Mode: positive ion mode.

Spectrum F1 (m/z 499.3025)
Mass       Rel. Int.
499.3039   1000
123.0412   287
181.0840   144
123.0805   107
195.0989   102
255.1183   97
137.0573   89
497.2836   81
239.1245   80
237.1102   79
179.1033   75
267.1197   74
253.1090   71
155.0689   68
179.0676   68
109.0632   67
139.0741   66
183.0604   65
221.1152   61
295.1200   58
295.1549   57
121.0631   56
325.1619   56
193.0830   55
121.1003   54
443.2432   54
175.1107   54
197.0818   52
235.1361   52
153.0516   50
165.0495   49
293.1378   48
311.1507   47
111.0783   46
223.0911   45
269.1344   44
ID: Likely formula C28H44O6 ([M+Na]+, ion C28H44NaO6+). Another ion of the same compound would help confirm this. Estimated probability 0.81. RT = 383 s

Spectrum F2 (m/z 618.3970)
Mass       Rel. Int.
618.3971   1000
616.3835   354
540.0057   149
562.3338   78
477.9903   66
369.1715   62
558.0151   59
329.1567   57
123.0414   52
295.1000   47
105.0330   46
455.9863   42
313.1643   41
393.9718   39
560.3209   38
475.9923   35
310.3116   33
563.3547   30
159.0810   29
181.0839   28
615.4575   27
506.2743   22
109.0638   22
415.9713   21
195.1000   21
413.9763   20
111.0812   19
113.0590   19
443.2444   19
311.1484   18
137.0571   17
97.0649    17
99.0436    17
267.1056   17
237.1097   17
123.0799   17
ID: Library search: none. No formula scored well. Precursor loses C4H8 to 562.3338. Low-mass fragments fit 113.0590 C6H9O2+. RT = 385 s

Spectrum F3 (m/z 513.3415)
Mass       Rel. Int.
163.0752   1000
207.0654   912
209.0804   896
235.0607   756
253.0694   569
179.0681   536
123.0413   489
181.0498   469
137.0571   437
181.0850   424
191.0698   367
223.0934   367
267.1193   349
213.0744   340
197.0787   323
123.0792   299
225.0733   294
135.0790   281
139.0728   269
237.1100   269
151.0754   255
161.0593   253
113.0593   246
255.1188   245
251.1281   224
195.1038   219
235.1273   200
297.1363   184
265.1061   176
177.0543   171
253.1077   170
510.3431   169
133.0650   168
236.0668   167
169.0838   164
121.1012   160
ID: Peaks explained: 253.0694 C12H13O6+, 207.0654 C11H11O4+, 181.0498 C9H9O4+, 163.0752 C10H11O2+. Tentative composition C28H49O8+. Estimated probability 0.50. RT = 385 s

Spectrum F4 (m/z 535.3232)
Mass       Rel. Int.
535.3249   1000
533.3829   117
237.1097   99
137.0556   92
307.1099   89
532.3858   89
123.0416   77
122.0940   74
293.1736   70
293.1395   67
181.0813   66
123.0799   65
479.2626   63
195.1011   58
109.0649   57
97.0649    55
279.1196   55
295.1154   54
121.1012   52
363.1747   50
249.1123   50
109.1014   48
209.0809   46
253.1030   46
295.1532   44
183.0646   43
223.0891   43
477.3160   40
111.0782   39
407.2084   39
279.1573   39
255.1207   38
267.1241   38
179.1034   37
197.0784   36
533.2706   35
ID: Tentative composition C28H48NaO8+. This scan alone may not settle the call. Estimated probability 0.77. RT = 387 s

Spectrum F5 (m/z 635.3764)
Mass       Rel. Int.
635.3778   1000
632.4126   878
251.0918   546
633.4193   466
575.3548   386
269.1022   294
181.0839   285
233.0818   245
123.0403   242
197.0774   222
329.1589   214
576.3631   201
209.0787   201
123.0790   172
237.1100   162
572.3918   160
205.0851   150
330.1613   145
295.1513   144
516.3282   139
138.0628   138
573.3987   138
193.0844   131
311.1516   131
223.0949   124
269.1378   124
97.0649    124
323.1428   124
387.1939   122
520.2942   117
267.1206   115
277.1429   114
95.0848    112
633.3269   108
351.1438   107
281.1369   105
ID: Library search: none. No formula scored well. Precursor loses C2H4O2 to 575.3548. Low-mass fragments fit 97.0649 C6H9O+, 95.0848 C7H11+. RT = 391 s

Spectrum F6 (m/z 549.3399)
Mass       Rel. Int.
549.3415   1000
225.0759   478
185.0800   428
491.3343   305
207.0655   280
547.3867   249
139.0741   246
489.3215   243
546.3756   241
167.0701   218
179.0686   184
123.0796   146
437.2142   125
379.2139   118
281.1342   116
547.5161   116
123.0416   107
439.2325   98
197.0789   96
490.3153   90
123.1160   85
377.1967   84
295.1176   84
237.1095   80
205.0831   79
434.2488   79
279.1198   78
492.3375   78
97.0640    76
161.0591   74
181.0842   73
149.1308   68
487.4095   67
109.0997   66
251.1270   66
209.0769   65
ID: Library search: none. No formula scored well. Low-mass fragments fit 167.0701 C9H11O3+, 123.1160 C9H15+. RT = 392 s

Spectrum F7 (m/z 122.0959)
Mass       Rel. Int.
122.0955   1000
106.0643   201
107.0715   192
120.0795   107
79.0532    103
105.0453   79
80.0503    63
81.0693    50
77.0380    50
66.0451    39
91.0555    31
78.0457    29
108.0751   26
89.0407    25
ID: Tentative composition C8H12N+. This scan alone may not settle the call. RT = 394 s

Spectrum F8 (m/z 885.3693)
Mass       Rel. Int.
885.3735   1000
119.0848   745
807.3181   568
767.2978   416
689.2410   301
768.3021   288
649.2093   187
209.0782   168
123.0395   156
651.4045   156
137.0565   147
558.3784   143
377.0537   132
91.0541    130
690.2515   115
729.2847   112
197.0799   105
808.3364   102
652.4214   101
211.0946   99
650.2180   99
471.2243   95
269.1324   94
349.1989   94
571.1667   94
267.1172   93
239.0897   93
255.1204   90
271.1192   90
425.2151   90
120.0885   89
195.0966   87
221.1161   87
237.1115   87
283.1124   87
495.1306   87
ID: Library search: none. No formula scored well. Precursor loses C6H6 to 807.3181. Low-mass fragments fit 119.0848 C9H11+, 91.0541 C7H7+. Possible markers: 91.0541 (benzyl or tropylium). RT = 400 s

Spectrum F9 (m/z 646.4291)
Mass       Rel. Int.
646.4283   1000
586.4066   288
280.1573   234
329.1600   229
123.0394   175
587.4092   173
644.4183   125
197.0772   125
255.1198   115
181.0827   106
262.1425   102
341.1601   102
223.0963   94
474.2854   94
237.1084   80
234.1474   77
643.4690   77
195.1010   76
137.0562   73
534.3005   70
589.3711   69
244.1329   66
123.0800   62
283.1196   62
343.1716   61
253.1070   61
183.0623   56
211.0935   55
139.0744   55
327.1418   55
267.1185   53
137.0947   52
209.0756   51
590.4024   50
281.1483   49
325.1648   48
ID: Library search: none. No formula scored well. Precursor loses C2H4O2 to 586.4066. RT = 402 s

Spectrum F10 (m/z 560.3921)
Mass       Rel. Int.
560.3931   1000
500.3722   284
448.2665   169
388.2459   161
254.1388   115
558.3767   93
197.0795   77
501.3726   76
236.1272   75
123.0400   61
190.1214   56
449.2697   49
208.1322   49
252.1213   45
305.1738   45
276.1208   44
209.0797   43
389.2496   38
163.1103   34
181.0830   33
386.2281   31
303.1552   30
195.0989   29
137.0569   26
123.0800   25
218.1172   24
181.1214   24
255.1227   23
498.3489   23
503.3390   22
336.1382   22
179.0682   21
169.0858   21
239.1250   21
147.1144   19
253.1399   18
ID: Likely formula C31H55NO6 ([M+Na]+, ion C31H55NNaO6+). Estimated probability 0.70. RT = 402 s

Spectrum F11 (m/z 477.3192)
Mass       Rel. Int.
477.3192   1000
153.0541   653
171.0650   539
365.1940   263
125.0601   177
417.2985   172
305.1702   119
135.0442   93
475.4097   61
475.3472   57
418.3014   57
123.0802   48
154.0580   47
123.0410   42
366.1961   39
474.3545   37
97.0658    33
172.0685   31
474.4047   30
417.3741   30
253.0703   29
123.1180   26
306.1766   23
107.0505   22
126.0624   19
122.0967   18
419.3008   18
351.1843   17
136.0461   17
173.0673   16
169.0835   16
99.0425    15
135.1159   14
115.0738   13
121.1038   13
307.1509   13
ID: Likely formula C26H46O6 ([M+Na]+, ion C26H46NaO6+). Estimated probability 0.89. RT = 403 s.
Chance of each structure for C26H46O6 [M+Na]+: CCCCC(CC)COC(=O)C1CCC(OC(C)=O)CC1C(=O)OCC(CC)CCCC (in silico) (6%); CCCCC(CC)COC(=O)C1CC(OC(C)=O)CC(C(=O)OCC(CC)CCCC)C1 (in silico) (4%); other (90%)

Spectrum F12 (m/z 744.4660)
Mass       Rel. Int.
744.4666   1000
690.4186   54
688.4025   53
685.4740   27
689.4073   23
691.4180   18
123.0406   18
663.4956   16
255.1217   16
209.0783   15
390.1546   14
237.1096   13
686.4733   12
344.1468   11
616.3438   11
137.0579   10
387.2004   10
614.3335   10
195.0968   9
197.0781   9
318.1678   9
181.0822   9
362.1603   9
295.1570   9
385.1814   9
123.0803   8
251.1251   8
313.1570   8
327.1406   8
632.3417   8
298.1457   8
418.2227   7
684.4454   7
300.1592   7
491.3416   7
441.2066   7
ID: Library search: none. No formula scored well. Precursor loses C4H8 to 688.4025. RT = 404 s

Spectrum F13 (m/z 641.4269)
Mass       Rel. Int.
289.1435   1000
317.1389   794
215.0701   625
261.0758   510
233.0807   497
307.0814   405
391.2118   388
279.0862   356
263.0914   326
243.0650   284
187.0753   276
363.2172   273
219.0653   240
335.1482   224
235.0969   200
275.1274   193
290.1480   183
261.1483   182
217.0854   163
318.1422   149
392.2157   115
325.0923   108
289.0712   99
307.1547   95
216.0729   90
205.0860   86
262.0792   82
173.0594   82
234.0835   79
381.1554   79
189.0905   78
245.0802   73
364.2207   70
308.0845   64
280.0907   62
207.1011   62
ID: Tentative composition C35H61O10+. Another ion of the same compound would help confirm this. Estimated probability 0.57. RT = 406 s

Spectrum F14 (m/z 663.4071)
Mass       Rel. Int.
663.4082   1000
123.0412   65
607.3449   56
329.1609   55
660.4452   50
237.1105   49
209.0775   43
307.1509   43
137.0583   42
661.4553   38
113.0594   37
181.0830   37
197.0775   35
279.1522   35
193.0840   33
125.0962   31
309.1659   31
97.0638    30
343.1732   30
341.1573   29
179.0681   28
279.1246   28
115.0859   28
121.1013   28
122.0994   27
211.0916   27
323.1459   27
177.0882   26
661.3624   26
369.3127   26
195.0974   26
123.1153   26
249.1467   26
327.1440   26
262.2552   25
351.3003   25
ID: Likely formula C35H60O10 ([M+Na]+, ion C35H60NaO10+). This scan alone may not settle the call. Estimated probability 0.72. RT = 409 s

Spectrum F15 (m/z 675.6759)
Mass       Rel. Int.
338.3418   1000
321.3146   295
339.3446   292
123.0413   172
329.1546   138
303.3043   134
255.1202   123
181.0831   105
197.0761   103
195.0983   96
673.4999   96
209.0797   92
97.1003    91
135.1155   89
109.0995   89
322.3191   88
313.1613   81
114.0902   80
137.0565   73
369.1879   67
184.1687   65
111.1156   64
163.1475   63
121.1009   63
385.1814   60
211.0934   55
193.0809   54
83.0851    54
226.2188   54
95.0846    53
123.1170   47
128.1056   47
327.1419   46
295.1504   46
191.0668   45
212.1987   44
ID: Tentative composition C44H87N2O2+. Estimated probability 0.79. RT = 411 s

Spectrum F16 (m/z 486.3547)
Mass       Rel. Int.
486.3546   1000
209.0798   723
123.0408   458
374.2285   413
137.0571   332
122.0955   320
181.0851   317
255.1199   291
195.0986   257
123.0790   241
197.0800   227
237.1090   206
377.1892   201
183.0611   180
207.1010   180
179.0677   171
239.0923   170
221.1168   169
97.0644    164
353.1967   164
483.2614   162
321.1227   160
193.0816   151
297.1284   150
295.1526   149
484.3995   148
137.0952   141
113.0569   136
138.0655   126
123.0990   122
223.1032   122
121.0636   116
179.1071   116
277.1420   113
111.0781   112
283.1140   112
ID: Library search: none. No formula scored well. Low-mass fragments fit 138.0655 C6H8N3O+, 122.0955 C8H12N+, 97.0644 C6H9O+. RT = 411 s

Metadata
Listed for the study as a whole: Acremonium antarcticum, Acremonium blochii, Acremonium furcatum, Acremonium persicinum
MS platform: impact HD
Study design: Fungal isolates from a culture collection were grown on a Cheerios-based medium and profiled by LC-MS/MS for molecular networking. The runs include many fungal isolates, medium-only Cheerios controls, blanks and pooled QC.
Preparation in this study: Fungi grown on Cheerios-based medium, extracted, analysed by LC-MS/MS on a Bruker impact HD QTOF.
Method: LC-MS/MS, Bruker impact HD
Medium: Cheerios-based medium
Dataset: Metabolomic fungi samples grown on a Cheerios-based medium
